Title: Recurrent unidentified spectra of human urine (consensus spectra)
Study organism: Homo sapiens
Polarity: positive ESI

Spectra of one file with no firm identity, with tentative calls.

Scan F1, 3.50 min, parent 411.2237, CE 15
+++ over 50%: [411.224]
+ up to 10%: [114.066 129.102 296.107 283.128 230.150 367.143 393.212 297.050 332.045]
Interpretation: By mass alone: 129.102 C6H13N2O+, 114.066 C4H8N3O+.

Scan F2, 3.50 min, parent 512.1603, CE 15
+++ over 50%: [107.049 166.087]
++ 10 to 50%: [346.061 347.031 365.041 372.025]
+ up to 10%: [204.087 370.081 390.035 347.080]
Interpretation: By mass alone: 166.087 C9H12NO2+, 107.049 C7H7O+.

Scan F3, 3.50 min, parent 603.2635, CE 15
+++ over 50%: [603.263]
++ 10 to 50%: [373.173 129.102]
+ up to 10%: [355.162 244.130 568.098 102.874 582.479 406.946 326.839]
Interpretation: Ion formula C24H39N6O12+; adduct and structure open. A better scan would help confirm this.

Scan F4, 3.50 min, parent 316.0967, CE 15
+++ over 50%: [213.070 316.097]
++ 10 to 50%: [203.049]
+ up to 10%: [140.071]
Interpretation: Ion C12H18N3O5S+, likely [M+H]+ of C12H17N3O5S; structure open. Estimated probability 0.87.
Peak formulas, by exact mass: m/z 140.071 C7H10NO2+; m/z 203.049 C7H11N2O3S+; m/z 213.070 C9H13N2O2S+; m/z 316.097 C12H18N3O5S+ precursor

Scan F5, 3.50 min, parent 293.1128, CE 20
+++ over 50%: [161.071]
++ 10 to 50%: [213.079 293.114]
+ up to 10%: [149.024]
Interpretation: Ion C14H17N2O5+, likely [M+H]+ of C14H16N2O5; structure open. Estimated probability 0.71.
Peak formulas, by exact mass: m/z 161.071 C9H9N2O+; m/z 213.079 C13H11NO2+•; m/z 293.114 C14H17N2O5+ precursor

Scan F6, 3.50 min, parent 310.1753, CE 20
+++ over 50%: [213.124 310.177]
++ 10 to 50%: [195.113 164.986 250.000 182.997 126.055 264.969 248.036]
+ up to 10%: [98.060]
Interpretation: [M+H]+ of C15H23N3O4; probably Pro-Pro-Pro, O=C(O)C1CCCN1C(=O)C1CCCN1C(=O)C1CCCN1 or a near isomer. A better scan would help confirm this. Estimated probability 0.71.
Chance of each structure for C15H23N3O4 [M+H]+: Pro-Pro-Pro, O=C(O)C1CCCN1C(=O)C1CCCN1C(=O)C1CCCN1 71%; none of these 29%
Peak formulas, by exact mass: m/z 98.060 C5H8NO+; m/z 126.055 C6H8NO2+; m/z 195.113 C10H15N2O2+; m/z 213.124 C10H17N2O3+ (loss of C5H7NO); m/z 310.177 C15H24N3O4+ precursor

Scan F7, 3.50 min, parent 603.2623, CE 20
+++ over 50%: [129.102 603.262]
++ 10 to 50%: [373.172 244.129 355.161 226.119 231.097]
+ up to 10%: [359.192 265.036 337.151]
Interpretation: Ion C24H39N6O12+, likely [M+H]+ of C24H38N6O12; structure open. A better scan would help confirm this. Estimated probability 0.92.
Peak formulas, by exact mass: m/z 129.102 C6H13N2O+; m/z 226.119 C10H16N3O3+; m/z 231.097 C9H15N2O5+; m/z 244.129 C10H18N3O4+; m/z 603.262 C24H39N6O12+ precursor

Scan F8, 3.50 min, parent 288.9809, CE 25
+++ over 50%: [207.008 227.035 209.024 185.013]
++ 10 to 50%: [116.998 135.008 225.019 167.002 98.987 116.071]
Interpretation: Reads as metal adduct ion. Estimated probability 0.52.

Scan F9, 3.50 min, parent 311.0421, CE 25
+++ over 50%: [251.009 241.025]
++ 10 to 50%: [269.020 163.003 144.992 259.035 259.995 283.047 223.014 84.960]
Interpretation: Precursor loses CO to 283.047.

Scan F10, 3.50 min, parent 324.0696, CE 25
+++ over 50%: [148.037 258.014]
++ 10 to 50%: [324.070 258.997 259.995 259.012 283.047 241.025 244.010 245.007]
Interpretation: Precursor loses C6H8O6 to 148.037.

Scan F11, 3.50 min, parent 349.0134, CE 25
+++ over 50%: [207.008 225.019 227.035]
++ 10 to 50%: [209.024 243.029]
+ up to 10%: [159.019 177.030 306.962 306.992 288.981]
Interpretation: Likely calcium adduct ion: CaC16H9N2O5+. Estimated probability 0.60.

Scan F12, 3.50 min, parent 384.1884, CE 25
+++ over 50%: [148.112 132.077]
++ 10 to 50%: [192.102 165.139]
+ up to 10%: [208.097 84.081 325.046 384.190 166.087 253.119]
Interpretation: By mass alone: 166.087 C9H12NO2+, 165.139 C10H17N2+, 148.112 C10H14N+, 84.081 C5H10N+. Candidate ion formulas, none certain: C16H26N5O6+ (88% of fragment height).

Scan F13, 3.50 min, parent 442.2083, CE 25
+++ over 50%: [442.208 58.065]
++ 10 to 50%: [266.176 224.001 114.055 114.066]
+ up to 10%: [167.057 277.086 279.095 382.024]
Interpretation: Precursor loses C6H8O6 to 266.176. By mass alone: 167.057 C6H7N4O2+, 114.066 C4H8N3O+, 114.055 C5H8NO2+, 58.065 C3H8N+.

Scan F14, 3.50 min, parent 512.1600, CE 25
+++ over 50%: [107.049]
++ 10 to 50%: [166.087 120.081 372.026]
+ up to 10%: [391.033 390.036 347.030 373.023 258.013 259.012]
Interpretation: By mass alone: 166.087 C9H12NO2+, 120.081 C8H10N+, 107.049 C7H7O+. Possible markers: 120.081 (phenylalanine immonium).

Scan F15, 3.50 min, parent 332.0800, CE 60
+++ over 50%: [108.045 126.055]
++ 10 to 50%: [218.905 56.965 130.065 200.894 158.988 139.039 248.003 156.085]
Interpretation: Ion C16H15ClN3O3+, likely [M+H]+ of C16H14ClN3O3; structure open. Estimated probability 0.74.
Peak formulas, by exact mass: m/z 108.045 C6H6NO+; m/z 126.055 C6H8NO2+; m/z 130.065 C9H8N+; m/z 139.039 C7H7O3+

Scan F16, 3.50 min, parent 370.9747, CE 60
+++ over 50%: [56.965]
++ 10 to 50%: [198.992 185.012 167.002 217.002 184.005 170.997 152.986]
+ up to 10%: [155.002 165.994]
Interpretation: Reads as metal adduct ion. Estimated probability 0.52.

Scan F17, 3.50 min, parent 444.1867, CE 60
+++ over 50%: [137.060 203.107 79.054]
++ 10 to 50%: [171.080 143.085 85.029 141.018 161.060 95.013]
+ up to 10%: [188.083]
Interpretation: Candidate ion formulas, none certain: C20H30NO10+ (91% of fragment height). If right, neutral C20H26O10, [M+NH4]+. Under C20H30NO10+: main product ions: 203.107 C13H15O2+, 171.080 C12H11O+, 161.060 C10H9O2+, 143.085 C11H11+, 141.018 C6H5O4+, 137.060 C8H9O2+, 95.013 C5H3O2+, 85.029 C4H5O2+, 79.054 C6H7+.

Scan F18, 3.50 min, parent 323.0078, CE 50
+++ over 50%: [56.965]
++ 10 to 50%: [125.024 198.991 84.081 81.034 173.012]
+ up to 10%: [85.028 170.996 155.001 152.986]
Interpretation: By mass alone: 125.024 C6H5O3+, 85.028 C4H5O2+, 84.081 C5H10N+, 81.034 C5H5O+. Possible markers: 84.081 (lysine or pipecolate immonium).

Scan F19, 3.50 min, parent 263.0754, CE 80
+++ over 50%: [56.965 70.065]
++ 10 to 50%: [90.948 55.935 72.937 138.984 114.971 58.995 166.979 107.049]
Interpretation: By mass alone: 107.049 C7H7O+, 70.065 C4H8N+. Possible markers: 70.065 (proline immonium).

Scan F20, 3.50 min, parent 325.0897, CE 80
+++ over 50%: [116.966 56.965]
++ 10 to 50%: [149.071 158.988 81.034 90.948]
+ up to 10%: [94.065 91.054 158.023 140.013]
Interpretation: By mass alone: 94.065 C6H8N+, 91.054 C7H7+, 81.034 C5H5O+.

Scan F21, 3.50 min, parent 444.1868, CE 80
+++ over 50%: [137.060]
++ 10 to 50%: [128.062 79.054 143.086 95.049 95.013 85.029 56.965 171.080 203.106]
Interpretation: Candidate ion formulas, none certain: C20H30NO10+ (88% of fragment height). If right, neutral C20H26O10, [M+NH4]+. Under C20H30NO10+: fragment formulas: 203.106 C13H15O2+, 171.080 C12H11O+, 143.086 C11H11+, 137.060 C8H9O2+, 95.049 C6H7O+, 95.013 C5H3O2+, 85.029 C4H5O2+, 79.054 C6H7+.

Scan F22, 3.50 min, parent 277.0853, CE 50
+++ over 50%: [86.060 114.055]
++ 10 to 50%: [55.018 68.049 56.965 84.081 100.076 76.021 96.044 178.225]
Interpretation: Tentative composition C10H17N2O5S+. Estimated probability 0.56.
Peak formulas, by exact mass: m/z 55.018 C3H3O+; m/z 68.049 C4H6N+; m/z 76.021 C2H6NS+; m/z 84.081 C5H10N+; m/z 86.060 C4H8NO+; m/z 96.044 C5H6NO+; m/z 100.076 C5H10NO+; m/z 114.055 C5H8NO2+

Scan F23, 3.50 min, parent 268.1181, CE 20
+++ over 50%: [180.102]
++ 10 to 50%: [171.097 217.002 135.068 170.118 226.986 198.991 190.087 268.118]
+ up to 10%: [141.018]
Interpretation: Tentative composition C13H18NO5+. Estimated probability 0.80.
Peak formulas, by exact mass: m/z 135.068 C8H9NO+•; m/z 141.018 C6H5O4+; m/z 170.118 C9H16NO2+ (loss of C4H2O3); m/z 180.102 C10H14NO2+ (loss of C3H4O3); m/z 190.087 C11H12NO2+ (loss of C2H6O3); m/z 268.118 C13H18NO5+ precursor

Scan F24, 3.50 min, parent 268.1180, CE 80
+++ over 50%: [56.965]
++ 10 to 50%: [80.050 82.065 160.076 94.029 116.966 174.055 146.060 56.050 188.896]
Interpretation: Tentative composition C13H18NO5+. A better scan would help confirm this. Estimated probability 0.78.
Peak formulas, by exact mass: m/z 56.050 C3H6N+; m/z 80.050 C5H6N+; m/z 82.065 C5H8N+; m/z 94.029 C5H4NO+; m/z 146.060 C9H8NO+; m/z 160.076 C10H10NO+; m/z 174.055 C10H8NO2+ (loss of C3H10O3)

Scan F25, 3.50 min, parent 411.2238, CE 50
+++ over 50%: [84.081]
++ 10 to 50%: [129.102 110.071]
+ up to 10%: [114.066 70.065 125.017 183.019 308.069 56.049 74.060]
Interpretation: By mass alone: 129.102 C6H13N2O+, 114.066 C4H8N3O+, 110.071 C5H8N3+, 84.081 C5H10N+, 70.065 C4H8N+. Possible markers: 84.081 (lysine or pipecolate immonium).

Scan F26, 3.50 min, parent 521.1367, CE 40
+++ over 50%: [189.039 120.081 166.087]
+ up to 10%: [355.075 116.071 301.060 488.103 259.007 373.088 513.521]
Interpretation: By mass alone: 166.087 C9H12NO2+, 120.081 C8H10N+, 116.071 C5H10NO2+. Possible markers: 120.081 (phenylalanine immonium).

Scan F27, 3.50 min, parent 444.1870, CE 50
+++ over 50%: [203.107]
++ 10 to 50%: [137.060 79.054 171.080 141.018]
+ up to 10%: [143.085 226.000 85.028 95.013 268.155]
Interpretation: By mass alone: 171.080 C12H11O+, 95.013 C5H3O2+, 85.028 C4H5O2+, 79.054 C6H7+.

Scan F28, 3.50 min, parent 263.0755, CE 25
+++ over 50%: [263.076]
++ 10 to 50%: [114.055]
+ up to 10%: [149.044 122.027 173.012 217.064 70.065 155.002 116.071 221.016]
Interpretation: By mass alone: 116.071 C5H10NO2+, 114.055 C5H8NO2+, 70.065 C4H8N+. Possible markers: 70.065 (proline immonium).

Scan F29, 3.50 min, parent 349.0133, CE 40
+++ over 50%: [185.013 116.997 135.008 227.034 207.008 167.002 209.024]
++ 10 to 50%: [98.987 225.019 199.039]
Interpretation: Likely calcium adduct ion: CaC16H9N2O5+. Estimated probability 0.60.

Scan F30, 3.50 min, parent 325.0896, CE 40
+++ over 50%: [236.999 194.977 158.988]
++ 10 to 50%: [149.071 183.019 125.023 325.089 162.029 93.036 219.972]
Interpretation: By mass alone: 125.023 C6H5O3+.

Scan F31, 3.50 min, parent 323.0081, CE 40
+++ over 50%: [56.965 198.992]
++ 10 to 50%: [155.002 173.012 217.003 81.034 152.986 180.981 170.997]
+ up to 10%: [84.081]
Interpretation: By mass alone: 84.081 C5H10N+, 81.034 C5H5O+.

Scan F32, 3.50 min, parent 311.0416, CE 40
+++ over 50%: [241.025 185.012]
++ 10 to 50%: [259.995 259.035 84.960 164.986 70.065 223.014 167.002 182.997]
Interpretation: By mass alone: 70.065 C4H8N+. Possible markers: 70.065 (proline immonium).

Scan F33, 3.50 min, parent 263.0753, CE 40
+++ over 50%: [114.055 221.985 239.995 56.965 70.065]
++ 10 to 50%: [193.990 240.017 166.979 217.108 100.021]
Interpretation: By mass alone: 114.055 C5H8NO2+, 70.065 C4H8N+. Possible markers: 70.065 (proline immonium).

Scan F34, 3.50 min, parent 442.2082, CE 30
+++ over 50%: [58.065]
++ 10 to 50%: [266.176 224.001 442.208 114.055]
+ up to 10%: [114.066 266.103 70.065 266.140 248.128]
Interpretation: Precursor loses C6H8O6 to 266.176. By mass alone: 114.066 C4H8N3O+, 114.055 C5H8NO2+, 70.065 C4H8N+, 58.065 C3H8N+.
